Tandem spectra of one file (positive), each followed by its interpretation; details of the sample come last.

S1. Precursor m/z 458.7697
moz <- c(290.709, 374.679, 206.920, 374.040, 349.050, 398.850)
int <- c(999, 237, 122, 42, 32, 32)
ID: Likely inorganic or metal-containing ion. RT 11.2 min. Collision energy 35.

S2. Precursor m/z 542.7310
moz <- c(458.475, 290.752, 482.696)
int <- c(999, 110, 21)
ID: Likely inorganic or metal-containing ion. A better scan would help confirm this. RT 11.2 min. Collision energy 35.

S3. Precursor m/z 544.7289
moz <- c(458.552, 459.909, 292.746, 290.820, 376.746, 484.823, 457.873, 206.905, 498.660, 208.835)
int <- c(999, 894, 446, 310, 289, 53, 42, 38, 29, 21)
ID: Likely inorganic or metal-containing ion. RT 11.3 min. Collision energy 35.

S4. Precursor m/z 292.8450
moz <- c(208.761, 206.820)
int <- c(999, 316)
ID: Likely inorganic or metal-containing ion. RT 11.3 min. Collision energy 35.

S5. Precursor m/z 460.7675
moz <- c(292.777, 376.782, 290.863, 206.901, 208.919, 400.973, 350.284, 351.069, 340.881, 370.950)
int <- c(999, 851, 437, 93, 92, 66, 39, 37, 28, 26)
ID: Likely inorganic or metal-containing ion. RT 11.3 min. Collision energy 35.

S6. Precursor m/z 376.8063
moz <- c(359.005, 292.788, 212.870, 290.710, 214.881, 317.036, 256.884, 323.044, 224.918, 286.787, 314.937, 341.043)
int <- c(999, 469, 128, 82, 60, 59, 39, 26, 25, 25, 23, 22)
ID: Likely inorganic or metal-containing ion. RT 11.4 min. Collision energy 35.

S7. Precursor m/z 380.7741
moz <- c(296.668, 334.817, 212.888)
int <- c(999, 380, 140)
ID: Likely inorganic or metal-containing ion. A better scan would help confirm this. RT 11.4 min. Collision energy 35.

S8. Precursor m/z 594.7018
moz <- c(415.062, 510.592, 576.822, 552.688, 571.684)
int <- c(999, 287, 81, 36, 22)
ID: Likely inorganic or metal-containing ion. RT 11.4 min. Collision energy 35.

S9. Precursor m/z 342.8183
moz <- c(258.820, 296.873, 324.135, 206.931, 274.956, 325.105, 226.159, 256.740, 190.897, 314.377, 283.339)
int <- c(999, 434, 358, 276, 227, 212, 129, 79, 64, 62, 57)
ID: Likely inorganic or metal-containing ion. RT 11.4 min. Collision energy 35.

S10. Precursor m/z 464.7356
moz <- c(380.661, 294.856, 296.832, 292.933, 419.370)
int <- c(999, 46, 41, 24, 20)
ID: Likely inorganic or metal-containing ion. RT 11.4 min. Collision energy 35.

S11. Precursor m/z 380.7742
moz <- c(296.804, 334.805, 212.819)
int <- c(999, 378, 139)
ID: Likely inorganic or metal-containing ion. A better scan would help confirm this. RT 11.4 min. Collision energy 35.

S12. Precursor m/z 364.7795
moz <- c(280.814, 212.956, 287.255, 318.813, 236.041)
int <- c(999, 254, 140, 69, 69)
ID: Likely inorganic or metal-containing ion. RT 11.5 min. Collision energy 35.

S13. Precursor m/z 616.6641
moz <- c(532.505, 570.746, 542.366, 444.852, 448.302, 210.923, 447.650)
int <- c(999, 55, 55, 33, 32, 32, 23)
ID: Likely inorganic or metal-containing ion. RT 11.6 min. Collision energy 35.

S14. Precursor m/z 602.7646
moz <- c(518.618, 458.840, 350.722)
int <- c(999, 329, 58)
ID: Likely inorganic or metal-containing ion. RT 11.6 min. Collision energy 35.

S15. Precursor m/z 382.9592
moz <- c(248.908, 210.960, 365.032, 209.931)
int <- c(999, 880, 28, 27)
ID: Likely inorganic or metal-containing ion. The spectrum may be mixed. RT 11.7 min. Collision energy 35.

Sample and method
Listed for the study as a whole: Petroselinum crispum, blank sample
Acquired on: LTQ-FT (Thermo Fisher Scientific)
Run details: treatment: greenhouse grown, 15N labeled; tissue: shoot; organism: Petroselinum crispum
Data set: LC-MS analysis of parsley
